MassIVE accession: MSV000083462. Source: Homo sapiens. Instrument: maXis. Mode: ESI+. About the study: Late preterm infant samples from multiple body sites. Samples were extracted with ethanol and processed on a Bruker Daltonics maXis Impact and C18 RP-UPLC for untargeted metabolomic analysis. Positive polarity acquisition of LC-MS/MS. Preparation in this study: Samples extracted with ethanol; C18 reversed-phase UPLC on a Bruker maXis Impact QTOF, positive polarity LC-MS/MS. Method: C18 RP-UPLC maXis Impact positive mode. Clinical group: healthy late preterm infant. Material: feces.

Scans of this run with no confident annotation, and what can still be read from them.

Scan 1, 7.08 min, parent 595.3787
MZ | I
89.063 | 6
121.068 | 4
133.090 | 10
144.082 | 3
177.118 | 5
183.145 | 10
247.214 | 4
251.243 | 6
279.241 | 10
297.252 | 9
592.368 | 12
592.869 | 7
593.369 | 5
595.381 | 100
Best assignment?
Best ion formula, uncertain: C31H56NaO9+. A better scan would help confirm this.

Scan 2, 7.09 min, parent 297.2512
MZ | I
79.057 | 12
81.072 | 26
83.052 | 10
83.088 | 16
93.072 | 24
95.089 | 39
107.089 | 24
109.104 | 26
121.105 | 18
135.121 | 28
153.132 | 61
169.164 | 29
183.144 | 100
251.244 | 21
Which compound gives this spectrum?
Low-mass fragments fit 93.072 C7H9+, 81.072 C6H9+.

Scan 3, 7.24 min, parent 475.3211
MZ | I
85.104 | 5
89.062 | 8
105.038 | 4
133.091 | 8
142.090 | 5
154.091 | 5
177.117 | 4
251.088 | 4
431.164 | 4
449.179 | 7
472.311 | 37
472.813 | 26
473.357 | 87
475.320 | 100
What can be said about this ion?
Best ion formula, uncertain: C27H43N2O5+. This spectrum alone may not be enough to confirm it.

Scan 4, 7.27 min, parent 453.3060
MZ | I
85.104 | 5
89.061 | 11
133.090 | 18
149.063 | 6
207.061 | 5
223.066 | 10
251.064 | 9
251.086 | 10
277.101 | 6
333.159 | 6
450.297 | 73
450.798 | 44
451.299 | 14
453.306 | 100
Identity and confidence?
Low-mass fragments fit 89.061 C4H9O2+, 85.104 C6H13+.

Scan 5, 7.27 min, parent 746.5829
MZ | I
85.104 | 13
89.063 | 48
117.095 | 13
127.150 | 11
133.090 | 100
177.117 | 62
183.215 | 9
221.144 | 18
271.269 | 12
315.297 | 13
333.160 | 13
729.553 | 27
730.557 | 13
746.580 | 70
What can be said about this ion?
Low-mass fragments fit 127.150 C9H19+, 85.104 C6H13+.

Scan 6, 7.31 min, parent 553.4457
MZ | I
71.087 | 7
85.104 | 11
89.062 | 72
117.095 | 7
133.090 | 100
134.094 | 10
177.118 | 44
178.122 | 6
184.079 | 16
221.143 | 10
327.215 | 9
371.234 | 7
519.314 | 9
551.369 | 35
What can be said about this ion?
Best ion formula, uncertain: C28H61N2O8+. Another ion of the same compound would help confirm this.
Assigned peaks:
- 327.215 = C13H31N2O7+
- 71.087 = C5H11+

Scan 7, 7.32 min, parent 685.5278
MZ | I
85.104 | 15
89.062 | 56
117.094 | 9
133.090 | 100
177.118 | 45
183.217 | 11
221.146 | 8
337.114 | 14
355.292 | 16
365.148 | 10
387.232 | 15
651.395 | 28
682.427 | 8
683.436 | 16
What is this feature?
Low-mass fragments fit 117.094 C6H13O2+, 85.104 C6H13+.

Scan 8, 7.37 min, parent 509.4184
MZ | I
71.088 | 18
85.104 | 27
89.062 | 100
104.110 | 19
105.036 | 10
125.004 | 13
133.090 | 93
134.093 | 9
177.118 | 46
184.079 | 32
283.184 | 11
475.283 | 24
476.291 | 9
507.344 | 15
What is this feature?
Low-mass fragments fit 89.062 C4H9O2+, 85.104 C6H13+. Commonly read as 89.062 (polyethylene glycol unit), though other structures fit.

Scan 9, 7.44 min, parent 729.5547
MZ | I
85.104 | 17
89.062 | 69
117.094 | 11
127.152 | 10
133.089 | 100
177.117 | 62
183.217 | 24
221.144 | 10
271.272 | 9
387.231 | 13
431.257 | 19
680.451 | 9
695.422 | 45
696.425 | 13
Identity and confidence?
Low-mass fragments fit 117.094 C6H13O2+.

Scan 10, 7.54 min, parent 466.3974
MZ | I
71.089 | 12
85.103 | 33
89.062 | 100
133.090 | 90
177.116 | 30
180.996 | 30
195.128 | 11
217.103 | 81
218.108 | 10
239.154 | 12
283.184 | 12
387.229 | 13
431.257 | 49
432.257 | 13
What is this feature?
Low-mass fragments fit 89.062 C4H9O2+, 85.103 C6H13+. Commonly read as 89.062 (polyethylene glycol unit), though other structures fit.

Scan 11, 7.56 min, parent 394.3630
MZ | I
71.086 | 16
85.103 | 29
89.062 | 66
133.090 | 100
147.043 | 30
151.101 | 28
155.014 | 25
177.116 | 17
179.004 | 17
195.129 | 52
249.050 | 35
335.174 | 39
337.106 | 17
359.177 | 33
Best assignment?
Low-mass fragments fit 85.103 C6H13+, 71.086 C5H11+.

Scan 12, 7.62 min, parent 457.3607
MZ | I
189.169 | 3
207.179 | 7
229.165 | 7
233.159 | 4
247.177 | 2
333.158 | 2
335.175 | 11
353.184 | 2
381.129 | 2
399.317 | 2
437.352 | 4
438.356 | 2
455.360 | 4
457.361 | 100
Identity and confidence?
No confident match or formula.

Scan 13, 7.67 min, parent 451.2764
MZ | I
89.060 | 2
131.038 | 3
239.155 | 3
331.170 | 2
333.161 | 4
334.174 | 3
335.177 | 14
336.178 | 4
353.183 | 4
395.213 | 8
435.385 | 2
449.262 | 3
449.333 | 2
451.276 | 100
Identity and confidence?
Neutral losses: C4H8 to 395.213. Low-mass fragments fit 89.060 C4H9O2+. Commonly read as 89.060 (polyethylene glycol unit), though other structures fit.

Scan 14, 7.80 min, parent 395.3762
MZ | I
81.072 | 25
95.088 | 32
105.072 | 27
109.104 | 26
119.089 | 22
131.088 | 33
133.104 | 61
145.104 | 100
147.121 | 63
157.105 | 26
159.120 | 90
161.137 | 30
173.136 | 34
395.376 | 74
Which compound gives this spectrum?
Low-mass fragments fit 95.088 C7H11+, 81.072 C6H9+.

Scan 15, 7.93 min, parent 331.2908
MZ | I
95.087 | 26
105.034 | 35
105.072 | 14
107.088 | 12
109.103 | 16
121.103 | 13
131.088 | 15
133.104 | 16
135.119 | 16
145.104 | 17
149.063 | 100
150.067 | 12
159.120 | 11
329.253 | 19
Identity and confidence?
Low-mass fragments fit 121.103 C9H13+, 109.103 C8H13+, 107.088 C8H11+, 95.087 C7H11+.

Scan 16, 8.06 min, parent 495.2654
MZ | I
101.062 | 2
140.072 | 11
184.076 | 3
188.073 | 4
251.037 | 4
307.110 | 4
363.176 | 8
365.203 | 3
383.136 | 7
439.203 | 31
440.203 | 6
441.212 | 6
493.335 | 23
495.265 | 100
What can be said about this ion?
Ion formula C30H40O4P+; adduct and structure open. A better scan would help confirm this.

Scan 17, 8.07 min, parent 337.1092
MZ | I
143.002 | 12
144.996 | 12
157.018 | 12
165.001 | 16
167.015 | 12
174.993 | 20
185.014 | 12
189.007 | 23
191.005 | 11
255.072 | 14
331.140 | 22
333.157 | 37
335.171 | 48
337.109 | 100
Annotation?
Best ion formula, uncertain: C18H18NaO5+. A better scan would help confirm this. Much of the strong signal is not assigned to this ion.

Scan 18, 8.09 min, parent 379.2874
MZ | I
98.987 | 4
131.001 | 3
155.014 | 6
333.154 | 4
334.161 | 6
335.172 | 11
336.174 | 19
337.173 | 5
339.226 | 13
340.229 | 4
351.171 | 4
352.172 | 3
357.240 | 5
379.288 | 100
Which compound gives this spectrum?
Best ion formula, uncertain: C23H39O4+. A better scan would help confirm this.

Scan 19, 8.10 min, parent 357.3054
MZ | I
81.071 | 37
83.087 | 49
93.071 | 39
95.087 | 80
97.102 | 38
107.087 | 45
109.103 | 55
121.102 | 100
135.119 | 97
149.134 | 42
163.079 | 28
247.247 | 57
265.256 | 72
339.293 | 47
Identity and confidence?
Low-mass fragments fit 149.134 C11H17+, 135.119 C10H15+, 109.103 C8H13+, 107.087 C8H11+, 97.102 C7H13+, 95.087 C7H11+, 83.087 C6H11+.

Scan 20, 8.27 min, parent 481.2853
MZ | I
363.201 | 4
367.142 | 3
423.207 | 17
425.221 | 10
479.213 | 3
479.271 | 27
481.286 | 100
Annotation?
C32H37N2O2+; most likely C32H36N2O2 as [M+H]+. No structure assigned.
Assigned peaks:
- 481.286 = precursor
- 425.221 = C28H29N2O2+
- 423.207 = C28H27N2O2+
Chance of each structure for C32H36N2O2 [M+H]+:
- 4-[4-(4-butoxyanilino)phenyl]-N-(4-butoxyphenyl)aniline, CCCCOc1ccc(Nc2ccc(-c3ccc(Nc4ccc(OCCCC)cc4)cc3)cc2)cc1: 9%
- CCCCn1c2cc3c(=O)c4c(C)cc(C)cc4n(CCCC)c3cc2c(=O)c2c(C)cc(C)cc21: 9%
- 2,5,9-tributyl-12H-quinolino[2,3-b]acridine-7,14-dione, CCCCc1ccc2[nH]c3cc4c(=O)c5cc(CCCC)ccc5n(CCCC)c4cc3c(=O)c2c1: 5%
- something else: 77%

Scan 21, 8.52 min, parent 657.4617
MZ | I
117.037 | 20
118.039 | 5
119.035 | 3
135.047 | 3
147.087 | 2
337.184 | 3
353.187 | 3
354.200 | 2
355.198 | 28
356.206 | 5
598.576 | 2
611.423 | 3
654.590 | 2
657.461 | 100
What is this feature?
Best ion formula, uncertain: C34H66NaO10+. A better scan would help confirm this.
Assigned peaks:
- 611.423 = C32H60NaO9+
- 355.198 = C15H31O9+
- 119.035 = C4H7O4+
Chance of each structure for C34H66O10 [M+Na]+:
- CCCCCCCCC=CCCCCCCCC(=O)OCCOCCOCCOCCOCCOCCOCCOCCO: 37%
- something else: 63%

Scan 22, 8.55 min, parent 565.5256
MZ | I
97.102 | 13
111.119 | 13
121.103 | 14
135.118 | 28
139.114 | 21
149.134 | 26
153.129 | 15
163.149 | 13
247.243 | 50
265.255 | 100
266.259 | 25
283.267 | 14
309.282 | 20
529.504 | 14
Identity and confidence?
Ion formula C36H69O4+; adduct and structure open. Likely class: Fatty Acyls. A better scan would help confirm this.
Assigned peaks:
- 529.504 = C36H65O2+
- 309.282 = C20H37O2+
- 283.267 = C18H35O2+
- 265.255 = C18H33O+
- 247.243 = C18H31+
- 163.149 = C12H19+
- 153.129 = C10H17O+
- 149.134 = C11H17+
- 139.114 = C9H15O+
- 135.118 = C10H15+
- 121.103 = C9H13+
- 111.119 = C8H15+
- 97.102 = C7H13+

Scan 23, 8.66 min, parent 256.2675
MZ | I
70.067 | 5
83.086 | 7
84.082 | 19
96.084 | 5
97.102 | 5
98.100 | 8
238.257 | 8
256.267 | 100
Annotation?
Neutral losses: H2O to 238.257. Low-mass fragments fit 84.082 C5H10N+, 70.067 C4H8N+. Commonly read as 84.082 (lysine or pipecolate immonium), 70.067 (proline immonium), though other structures fit.

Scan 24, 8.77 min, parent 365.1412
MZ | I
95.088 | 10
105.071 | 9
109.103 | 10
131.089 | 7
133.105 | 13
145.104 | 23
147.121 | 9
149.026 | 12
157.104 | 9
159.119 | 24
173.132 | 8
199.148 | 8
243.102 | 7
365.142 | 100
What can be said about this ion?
Best ion formula, uncertain: C22H21O5+.
Assigned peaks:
- 365.142 = precursor
- 243.102 = C15H15O3+
- 159.119 = C12H15+
- 145.104 = C11H13+
- 109.103 = C8H13+
- 105.071 = C8H9+
- 95.088 = C7H11+

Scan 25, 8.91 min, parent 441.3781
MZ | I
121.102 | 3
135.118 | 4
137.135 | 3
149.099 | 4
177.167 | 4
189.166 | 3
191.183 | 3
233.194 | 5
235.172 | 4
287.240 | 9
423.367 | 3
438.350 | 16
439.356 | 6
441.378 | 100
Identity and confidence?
Best ion formula, uncertain: C30H49O2+. A better scan would help confirm this.
Assigned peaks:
- 441.378 = precursor
- 423.367 = C30H47O+
- 287.240 = C20H31O+
- 235.172 = C15H23O2+
- 233.194 = C16H25O+
- 191.183 = C14H23+
- 189.166 = C14H21+
- 177.167 = C13H21+
- 149.099 = C10H13O+
- 137.135 = C10H17+
- 135.118 = C10H15+
- 121.102 = C9H13+
Chance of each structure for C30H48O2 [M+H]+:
- 11-oxo-alpha-amyrin, CC1CCC2(C)CCC3(C)C(=CC(=O)C4C5(C)CCC(O)C(C)(C)C5CCC43C)C2C1C: 11%
- 11-oxo-beta-amyrin, CC1(C)CCC2(C)CCC3(C)C(=CC(=O)C4C5(C)CCC(O)C(C)(C)C5CCC43C)C2C1: 9%
- something else: 80%

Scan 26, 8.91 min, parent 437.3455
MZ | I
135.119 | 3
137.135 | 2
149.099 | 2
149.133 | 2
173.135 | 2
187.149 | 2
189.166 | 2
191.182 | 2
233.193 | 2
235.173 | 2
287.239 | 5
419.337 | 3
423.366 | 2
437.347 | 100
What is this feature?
Ion formula C30H45O2+; adduct and structure open. Likely class: Prenol lipids. A better scan would help confirm this.
Assigned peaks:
- 437.347 = precursor
- 419.337 = C30H43O+
- 287.239 = C20H31O+
- 235.173 = C15H23O2+
- 233.193 = C16H25O+
- 191.182 = C14H23+
- 189.166 = C14H21+
- 187.149 = C14H19+
- 173.135 = C13H17+
- 149.133 = C11H17+
- 149.099 = C10H13O+
- 137.135 = C10H17+
- 135.119 = C10H15+
Chance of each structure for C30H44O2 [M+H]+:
- CC1CCC2(C)CCC3(C)C(=CC(=O)C4C5(C)C=CC(=O)C(C)(C)C5CCC43C)C2C1C (in silico): 5%
- CC1(C)CCC2(C)CCC3(C)C(=CC(=O)C4C5(C)C=CC(=O)C(C)(C)C5CCC43C)C2C1 (in silico): 5%
- something else: 90%

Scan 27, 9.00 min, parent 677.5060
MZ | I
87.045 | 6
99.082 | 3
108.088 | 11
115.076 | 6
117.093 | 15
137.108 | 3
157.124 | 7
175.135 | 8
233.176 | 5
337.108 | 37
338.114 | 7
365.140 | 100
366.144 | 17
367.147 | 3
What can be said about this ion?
Best ion formula, uncertain: C37H70N2NaO7+. A better scan would help confirm this.

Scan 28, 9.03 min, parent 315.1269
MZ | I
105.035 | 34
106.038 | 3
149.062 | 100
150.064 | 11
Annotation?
[M+H]+ of C18H18O5; probably Diethylene glycol dibenzoate, O=C(OCCOCCOC(=O)c1ccccc1)c1ccccc1 or a near isomer.
Assigned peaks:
- 149.062 = C9H9O2+
- 105.035 = C7H5O+
Chance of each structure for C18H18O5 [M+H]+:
- Diethylene glycol dibenzoate, O=C(OCCOCCOC(=O)c1ccccc1)c1ccccc1: 45%
- something else: 55%

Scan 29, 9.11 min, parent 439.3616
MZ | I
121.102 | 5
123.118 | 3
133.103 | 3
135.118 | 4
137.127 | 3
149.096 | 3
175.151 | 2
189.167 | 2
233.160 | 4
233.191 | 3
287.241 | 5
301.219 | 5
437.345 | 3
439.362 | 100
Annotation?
Best ion formula, uncertain: C30H47O2+.
Assigned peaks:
- 439.362 = precursor
- 301.219 = C20H29O2+
- 287.241 = C20H31O+
- 233.191 = C16H25O+
- 189.167 = C14H21+
- 175.151 = C13H19+
- 149.096 = C10H13O+
- 135.118 = C10H15+
- 133.103 = C10H13+
- 123.118 = C9H15+
- 121.102 = C9H13+
